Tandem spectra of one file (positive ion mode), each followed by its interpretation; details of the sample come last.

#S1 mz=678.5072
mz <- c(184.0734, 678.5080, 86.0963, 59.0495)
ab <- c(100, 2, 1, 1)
label <- c("C5H15NO4P+", "precursor", NA, NA)
Interpretation: Probably PC 28:0, C36H72NO8P, as [M+H]+.

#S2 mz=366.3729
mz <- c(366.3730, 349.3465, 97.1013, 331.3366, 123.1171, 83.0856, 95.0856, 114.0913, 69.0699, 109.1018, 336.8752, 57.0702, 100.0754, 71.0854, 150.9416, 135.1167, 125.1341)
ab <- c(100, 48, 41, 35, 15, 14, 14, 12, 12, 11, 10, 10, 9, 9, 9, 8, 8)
label <- c("precursor", "C24H45O+ (NH3 lost)", "C7H13+", "C24H43+ (H2O + NH3 lost)", "C9H15+", "C6H11+", "C7H11+", "C6H12NO+", "C5H9+", "C8H13+", NA, "C4H9+", "C5H10NO+", "C5H11+", NA, "C10H15+", NA)
Interpretation: A weak lead: FA 24:1 amide, C24H47NO, [M+H]+.

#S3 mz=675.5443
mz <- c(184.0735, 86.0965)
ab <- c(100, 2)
label <- c("C5H15NO4P+", NA)
Interpretation: Likely formula C37H75N2O6P ([M+H]+, ion C37H76N2O6P+).

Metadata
Sample origin: Homo sapiens
MS platform: Thermo Q Exactive Orbitrap
Run details: genotype: wild type control; strain: 22Rv1; material: prostate cancer cells; extract: butanol-methanol 1:1; condition: 22rv1_CTL; chromatography: Reversed phase; Acquity CSH C18 (100 x 2.1mm, 1.7um)
Dataset: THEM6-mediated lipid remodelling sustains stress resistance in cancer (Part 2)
